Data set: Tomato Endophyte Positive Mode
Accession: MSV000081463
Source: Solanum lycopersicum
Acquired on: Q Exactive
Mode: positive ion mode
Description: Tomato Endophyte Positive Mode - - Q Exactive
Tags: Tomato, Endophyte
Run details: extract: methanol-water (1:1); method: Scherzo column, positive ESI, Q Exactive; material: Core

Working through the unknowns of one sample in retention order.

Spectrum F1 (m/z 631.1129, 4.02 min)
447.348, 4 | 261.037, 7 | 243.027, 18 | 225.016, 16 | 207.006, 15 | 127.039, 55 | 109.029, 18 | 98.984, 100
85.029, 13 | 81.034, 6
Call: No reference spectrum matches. Tentative formulas, best first: C23H28NaO19+ 0.48. Small ions: 127.039 C6H7O3+, 109.029 C6H5O2+, 85.029 C4H5O2+, 81.034 C5H5O+.

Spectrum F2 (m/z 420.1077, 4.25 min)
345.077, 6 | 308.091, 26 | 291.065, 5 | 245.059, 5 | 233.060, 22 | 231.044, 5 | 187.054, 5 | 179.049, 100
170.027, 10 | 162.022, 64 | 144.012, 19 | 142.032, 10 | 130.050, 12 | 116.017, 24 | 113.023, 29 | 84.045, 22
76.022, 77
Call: Ion C15H22N3O9S+, likely [M+H]+ of C15H21N3O9S; structure open. Estimated probability 0.90.
Assigned peaks: 76.022 C2H6NS+; 84.045 C4H6NO+; 113.023 C5H5O3+; 116.017 C4H6NOS+; 130.050 C5H8NO3+; 142.032 C6H8NOS+; 144.012 C5H6NO2S+; 162.022 C5H8NO3S+; 170.027 C7H8NO2S+; 231.044 C8H11N2O4S+ (C7H11NO5 lost); 233.060 C8H13N2O4S+ (C7H9NO5 lost); 245.059 C9H13N2O4S+ (C6H9NO5 lost); 291.065 C10H15N2O6S+ (C5H7NO3 lost); 308.091 C10H18N3O6S+ (C5H4O3 lost); 345.077 C13H17N2O7S+ (C2H5NO2 lost)

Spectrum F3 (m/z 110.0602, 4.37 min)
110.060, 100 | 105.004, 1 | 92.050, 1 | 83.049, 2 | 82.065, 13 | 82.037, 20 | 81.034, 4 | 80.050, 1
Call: Ion C6H8NO+, likely [M+H]+ of C6H7NO; structure open.

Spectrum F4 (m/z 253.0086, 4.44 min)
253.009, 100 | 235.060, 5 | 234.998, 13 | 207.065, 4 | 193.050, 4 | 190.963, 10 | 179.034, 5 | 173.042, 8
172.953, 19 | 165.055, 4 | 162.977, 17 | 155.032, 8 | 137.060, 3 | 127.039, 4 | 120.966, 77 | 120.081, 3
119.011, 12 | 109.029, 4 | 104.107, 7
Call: Ion C5H11NaO8P+, likely [M+Na]+ of C5H11O8P; structure open.

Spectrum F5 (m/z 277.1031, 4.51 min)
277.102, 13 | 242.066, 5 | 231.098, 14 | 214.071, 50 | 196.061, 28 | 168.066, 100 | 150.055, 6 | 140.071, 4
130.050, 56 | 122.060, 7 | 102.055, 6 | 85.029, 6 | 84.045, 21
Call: Likely 2-[(4-amino-1-carboxy-4-oxobutyl)amino]pentanedioic acid, NC(=O)CCC(NC(CCC(=O)O)C(=O)O)C(=O)O or a close isomer (C10H16N2O7, [M+H]+). Likely class: Carboxylic acids and derivatives. Estimated probability 0.77.
Possible structures for C10H16N2O7 [M+H]+ (probability): 2-[(4-amino-1-carboxy-4-oxobutyl)amino]pentanedioic acid, NC(=O)CCC(NC(CCC(=O)O)C(=O)O)C(=O)O, p=0.30; not listed, p=0.70
Assigned peaks: 84.045 C4H6NO+ (C6H11NO6 lost); 85.029 C4H5O2+ (C6H12N2O5 lost); 102.055 C4H8NO2+ (C6H9NO5 lost); 122.060 C7H8NO+ (C3H9NO6 lost); 130.050 C5H8NO3+ (C5H9NO4 lost); 140.071 C7H10NO2+ (C3H7NO5 lost); 150.055 C8H8NO2+ (C2H9NO5 lost); 168.066 C8H10NO3+ (C2H7NO4 lost); 196.061 C9H10NO4+ (CH7NO3 lost); 214.071 C9H12NO5+ (CH5NO2 lost); 231.098 C9H15N2O5+ (CH2O2 lost); 242.066 C10H12NO6+ (H2O + NH3 lost); 277.102 precursor

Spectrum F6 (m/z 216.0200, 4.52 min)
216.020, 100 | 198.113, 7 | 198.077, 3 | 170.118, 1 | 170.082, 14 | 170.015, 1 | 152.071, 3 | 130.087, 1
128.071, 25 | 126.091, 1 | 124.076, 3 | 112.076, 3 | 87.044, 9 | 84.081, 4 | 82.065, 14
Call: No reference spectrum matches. No formula scored well.

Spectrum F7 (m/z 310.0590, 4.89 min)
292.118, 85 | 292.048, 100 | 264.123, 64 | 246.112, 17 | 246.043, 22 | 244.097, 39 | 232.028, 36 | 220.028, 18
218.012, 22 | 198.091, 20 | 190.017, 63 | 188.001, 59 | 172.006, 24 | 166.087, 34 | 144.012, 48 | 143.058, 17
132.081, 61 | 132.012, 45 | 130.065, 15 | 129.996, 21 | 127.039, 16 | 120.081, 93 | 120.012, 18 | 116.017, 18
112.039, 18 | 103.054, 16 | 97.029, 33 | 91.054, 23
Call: Ion formula probably C10H16NO8S+. Another ion of the same compound would help confirm this. Estimated probability 0.78.
Assigned peaks: 91.054 C7H7+; 97.029 C5H5O2+; 103.054 C8H7+; 112.039 C5H6NO2+ (C5H10O6S lost); 116.017 C4H6NOS+ (C6H10O7 lost); 120.012 C3H6NO2S+ (C7H10O6 lost); 120.081 C8H10N+ (C2H6O8S lost); 127.039 C6H7O3+ (C4H9NO5S lost); 129.996 C4H4NO2S+ (C6H12O6 lost); 130.065 C9H8N+ (CH8O8S lost); 132.012 C4H6NO2S+ (C6H10O6 lost); 132.081 C9H10N+ (CH6O8S lost); 144.012 C5H6NO2S+ (C5H10O6 lost); 166.087 C9H12NO2+ (CH4O6S lost); 172.006 C6H6NO3S+ (C4H10O5 lost); 188.001 C6H6NO4S+ (C4H10O4 lost); 190.017 C6H8NO4S+ (C4H8O4 lost); 218.012 C7H8NO5S+ (C3H8O3 lost); 220.028 C7H10NO5S+ (C3H6O3 lost); 232.028 C8H10NO5S+ (C2H6O3 lost); 246.043 C9H12NO5S+ (CH2O2 + H2O lost); 292.048 C10H14NO7S+ (H2O lost)

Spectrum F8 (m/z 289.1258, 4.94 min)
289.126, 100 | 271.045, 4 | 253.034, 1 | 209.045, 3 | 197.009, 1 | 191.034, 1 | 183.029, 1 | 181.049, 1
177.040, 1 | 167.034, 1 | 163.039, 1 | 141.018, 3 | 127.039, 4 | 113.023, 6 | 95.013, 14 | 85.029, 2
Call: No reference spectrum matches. Tentative formulas, best first: C11H22NaO7+ 0.35. Small ions: 95.013 C5H3O2+, 85.029 C4H5O2+.

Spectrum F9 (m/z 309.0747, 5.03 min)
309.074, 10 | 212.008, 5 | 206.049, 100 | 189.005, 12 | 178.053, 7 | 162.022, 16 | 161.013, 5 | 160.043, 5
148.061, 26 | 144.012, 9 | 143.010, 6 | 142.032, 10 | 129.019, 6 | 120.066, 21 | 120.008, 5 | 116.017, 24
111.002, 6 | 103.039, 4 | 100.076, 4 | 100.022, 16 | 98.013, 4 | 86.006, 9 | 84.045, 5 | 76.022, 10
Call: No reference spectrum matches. Tentative formulas, best first: C10H17N2O7S+ 0.11. Small ions: 120.066 C4H10NO3+, 84.045 C4H6NO+.

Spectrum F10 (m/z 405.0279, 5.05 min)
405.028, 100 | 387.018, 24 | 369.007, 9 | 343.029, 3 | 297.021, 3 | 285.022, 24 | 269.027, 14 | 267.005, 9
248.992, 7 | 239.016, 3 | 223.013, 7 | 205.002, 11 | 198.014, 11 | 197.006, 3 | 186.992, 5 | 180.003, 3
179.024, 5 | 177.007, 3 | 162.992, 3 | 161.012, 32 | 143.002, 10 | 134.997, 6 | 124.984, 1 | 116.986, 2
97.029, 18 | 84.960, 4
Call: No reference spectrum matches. No formula scored well. Neutral losses: H2O to 387.018, 2 H2O to 369.007. Small ions: 97.029 C5H5O2+.

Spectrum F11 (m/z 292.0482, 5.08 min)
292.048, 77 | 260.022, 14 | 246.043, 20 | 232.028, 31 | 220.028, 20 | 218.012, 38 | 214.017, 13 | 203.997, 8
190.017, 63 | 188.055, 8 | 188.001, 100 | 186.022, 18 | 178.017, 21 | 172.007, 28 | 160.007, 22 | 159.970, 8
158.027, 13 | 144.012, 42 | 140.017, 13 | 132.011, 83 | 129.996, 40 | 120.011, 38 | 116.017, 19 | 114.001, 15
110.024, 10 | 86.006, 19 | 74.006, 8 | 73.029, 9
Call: Ion formula probably C10H14NO7S+. Estimated probability 0.89.
Assigned peaks: 73.029 C3H5O2+; 74.006 C2H4NS+; 86.006 C3H4NS+; 110.024 C5H4NO2+ (C5H10O5S lost); 114.001 C4H4NOS+ (C6H10O6 lost); 116.017 C4H6NOS+ (C6H8O6 lost); 120.011 C3H6NO2S+ (C7H8O5 lost); 129.996 C4H4NO2S+ (C6H10O5 lost); 132.011 C4H6NO2S+ (C6H8O5 lost); 140.017 C6H6NOS+ (C4H8O6 lost); 144.012 C5H6NO2S+ (C5H8O5 lost); 158.027 C6H8NO2S+ (C4H6O5 lost); 159.970 C4H2NO4S+ (C6H12O3 lost); 160.007 C5H6NO3S+ (C5H8O4 lost); 172.007 C6H6NO3S+ (C4H8O4 lost); 178.017 C5H8NO4S+ (C5H6O3 lost); 186.022 C7H8NO3S+ (C3H6O4 lost); 188.001 C6H6NO4S+ (C4H8O3 lost); 188.055 C7H10NO5+ (C3H4O2S lost); 190.017 C6H8NO4S+ (C4H6O3 lost); 203.997 C6H6NO5S+ (C4H8O2 lost); 214.017 C8H8NO4S+ (C2H6O3 lost); 218.012 C7H8NO5S+ (C3H6O2 lost); 220.028 C7H10NO5S+ (C3H4O2 lost); 232.028 C8H10NO5S+ (C2H4O2 lost); 246.043 C9H12NO5S+ (CH2O2 lost); 260.022 C9H10NO6S+ (CH4O lost); 292.048 precursor

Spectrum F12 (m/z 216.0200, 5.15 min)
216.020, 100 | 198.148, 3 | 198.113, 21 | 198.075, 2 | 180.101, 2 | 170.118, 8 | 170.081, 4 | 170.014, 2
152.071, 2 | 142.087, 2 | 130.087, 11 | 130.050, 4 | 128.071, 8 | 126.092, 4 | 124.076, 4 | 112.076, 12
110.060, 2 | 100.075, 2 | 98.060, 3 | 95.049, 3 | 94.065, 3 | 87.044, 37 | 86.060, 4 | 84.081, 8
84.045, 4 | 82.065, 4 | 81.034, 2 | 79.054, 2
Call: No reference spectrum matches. No formula scored well.

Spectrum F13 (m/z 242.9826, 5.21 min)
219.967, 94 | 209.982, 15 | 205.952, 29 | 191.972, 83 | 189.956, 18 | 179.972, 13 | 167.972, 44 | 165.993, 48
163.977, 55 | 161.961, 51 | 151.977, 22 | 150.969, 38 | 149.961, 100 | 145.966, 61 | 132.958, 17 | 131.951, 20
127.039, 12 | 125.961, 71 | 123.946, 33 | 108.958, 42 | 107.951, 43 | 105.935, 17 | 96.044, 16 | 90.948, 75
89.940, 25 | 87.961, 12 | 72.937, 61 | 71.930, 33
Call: Likely inorganic or metal-containing ion. Estimated probability 0.80.

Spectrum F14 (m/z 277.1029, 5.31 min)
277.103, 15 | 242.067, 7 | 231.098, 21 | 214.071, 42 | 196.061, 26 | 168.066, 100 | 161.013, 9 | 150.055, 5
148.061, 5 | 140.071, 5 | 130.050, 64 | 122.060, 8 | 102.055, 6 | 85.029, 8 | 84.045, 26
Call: Likely 2-[(4-amino-1-carboxy-4-oxobutyl)amino]pentanedioic acid, NC(=O)CCC(NC(CCC(=O)O)C(=O)O)C(=O)O or a close isomer (C10H16N2O7, [M+H]+). Estimated probability 0.77.
Possible structures for C10H16N2O7 [M+H]+ (probability): 2-[(4-amino-1-carboxy-4-oxobutyl)amino]pentanedioic acid, NC(=O)CCC(NC(CCC(=O)O)C(=O)O)C(=O)O, p=0.34; not listed, p=0.66
Assigned peaks: 84.045 C4H6NO+ (C6H11NO6 lost); 85.029 C4H5O2+ (C6H12N2O5 lost); 102.055 C4H8NO2+ (C6H9NO5 lost); 122.060 C7H8NO+ (C3H9NO6 lost); 130.050 C5H8NO3+ (C5H9NO4 lost); 140.071 C7H10NO2+ (C3H7NO5 lost); 148.061 C5H10NO4+ (C5H7NO3 lost); 150.055 C8H8NO2+ (C2H9NO5 lost); 168.066 C8H10NO3+ (C2H7NO4 lost); 196.061 C9H10NO4+ (CH7NO3 lost); 214.071 C9H12NO5+ (CH5NO2 lost); 231.098 C9H15N2O5+ (CH2O2 lost); 242.067 C10H12NO6+ (H2O + NH3 lost); 277.103 precursor

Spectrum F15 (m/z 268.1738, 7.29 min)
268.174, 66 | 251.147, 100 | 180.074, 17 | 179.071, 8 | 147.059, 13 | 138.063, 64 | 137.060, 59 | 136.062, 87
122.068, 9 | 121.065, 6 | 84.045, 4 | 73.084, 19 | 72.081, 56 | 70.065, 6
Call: Ion formula C14H23N2O3+; adduct and structure open. What was isolated is the M+1 isotope of that ion.

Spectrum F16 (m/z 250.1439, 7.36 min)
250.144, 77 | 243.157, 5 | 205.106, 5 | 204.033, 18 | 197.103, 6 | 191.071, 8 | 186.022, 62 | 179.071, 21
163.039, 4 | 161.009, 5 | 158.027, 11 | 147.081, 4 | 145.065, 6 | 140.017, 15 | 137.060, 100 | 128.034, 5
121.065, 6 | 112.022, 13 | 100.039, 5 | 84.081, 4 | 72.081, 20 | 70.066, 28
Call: Ion formula probably C14H20NO3+. Estimated probability 0.53.
Assigned peaks: 70.066 C4H8N+ (C10H12O3 lost); 72.081 C4H10N+ (C10H10O3 lost); 84.081 C5H10N+ (C9H10O3 lost); 100.039 C4H6NO2+ (C10H14O lost); 121.065 C8H9O+ (C6H11NO2 lost); 128.034 C5H6NO3+ (C9H14 lost); 137.060 C8H9O2+ (C6H11NO lost); 145.065 C10H9O+ (C4H11NO2 lost); 147.081 C10H11O+ (C4H9NO2 lost); 163.039 C9H7O3+ (C5H13N lost); 179.071 C10H11O3+ (C4H9N lost); 191.071 C11H11O3+ (C3H9N lost); 250.144 precursor

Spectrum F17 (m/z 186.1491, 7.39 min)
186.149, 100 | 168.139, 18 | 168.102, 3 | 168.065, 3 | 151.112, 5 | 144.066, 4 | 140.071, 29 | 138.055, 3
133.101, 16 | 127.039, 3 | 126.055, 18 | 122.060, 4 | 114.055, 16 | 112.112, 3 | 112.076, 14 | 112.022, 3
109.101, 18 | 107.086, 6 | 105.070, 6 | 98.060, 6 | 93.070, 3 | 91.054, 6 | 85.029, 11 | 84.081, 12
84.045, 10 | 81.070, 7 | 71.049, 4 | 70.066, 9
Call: Ion C10H20NO2+, likely [M+H]+ of C10H19NO2; structure open. Estimated probability 0.83.
Possible structures for C10H19NO2 [M+H]+ (probability): Atagabalin, CC1CC(CN)(CC(=O)O)CC1C, p=0.27; 10-aminodec-4-enoic acid, NCCCCCC=CCCC(=O)O, p=0.17; not listed, p=0.56
Assigned peaks: 70.066 C4H8N+ (C6H12O2 lost); 71.049 C4H7O+ (C6H13NO lost); 81.070 C6H9+ (C4H11NO2 lost); 84.045 C4H6NO+ (C6H14O lost); 84.081 C5H10N+ (C5H10O2 lost); 85.029 C4H5O2+ (C6H15N lost); 91.054 C7H7+ (C3H13NO2 lost); 93.070 C7H9+ (C3H11NO2 lost); 98.060 C5H8NO+ (C5H12O lost); 105.070 C8H9+ (C2H11NO2 lost); 107.086 C8H11+ (C2H9NO2 lost); 109.101 C8H13+ (C2H7NO2 lost); 112.076 C6H10NO+ (C4H10O lost); 112.112 C7H14N+ (C3H6O2 lost); 114.055 C5H8NO2+ (C5H12 lost); 133.101 C10H13+ (2 H2O + NH3 lost); 151.112 C10H15O+ (H2O + NH3 lost); 168.139 C10H18NO+ (H2O lost); 186.149 precursor

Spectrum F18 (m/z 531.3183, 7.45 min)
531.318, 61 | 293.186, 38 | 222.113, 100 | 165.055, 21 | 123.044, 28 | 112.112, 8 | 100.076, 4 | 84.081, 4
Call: [M+H]+ of C28H42N4O6; best candidate, uncertain: Kukoamine A, O=C(CCc1ccc(O)c(O)c1)NCCCNCCCCNCCCNC(=O)CCc1ccc(O)c(O)c1. Likely class: Phenols. Estimated probability 0.70.
Possible structures for C28H42N4O6 [M+H]+ (probability): Kukoamine A, O=C(CCc1ccc(O)c(O)c1)NCCCNCCCCNCCCNC(=O)CCc1ccc(O)c(O)c1, p=0.70; Kukoamine B, NCCCN(CCCCNCCCNC(=O)CCc1ccc(O)c(O)c1)C(=O)CCc1ccc(O)c(O)c1, p=0.14; not listed, p=0.16
Assigned peaks: 84.081 C5H10N+; 100.076 C5H10NO+; 112.112 C7H14N+; 123.044 C7H7O2+; 165.055 C9H9O3+; 222.113 C12H16NO3+; 293.186 C16H25N2O3+; 531.318 precursor

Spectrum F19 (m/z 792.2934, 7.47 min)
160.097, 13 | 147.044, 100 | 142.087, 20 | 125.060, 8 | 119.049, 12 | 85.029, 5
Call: Ion C34H50NO20+, likely [M+H]+ of C34H49NO20; structure open. Estimated probability 0.70.
Assigned peaks: 85.029 C4H5O2+; 119.049 C8H7O+; 125.060 C7H9O2+; 142.087 C7H12NO2+; 147.044 C9H7O2+; 160.097 C7H14NO3+
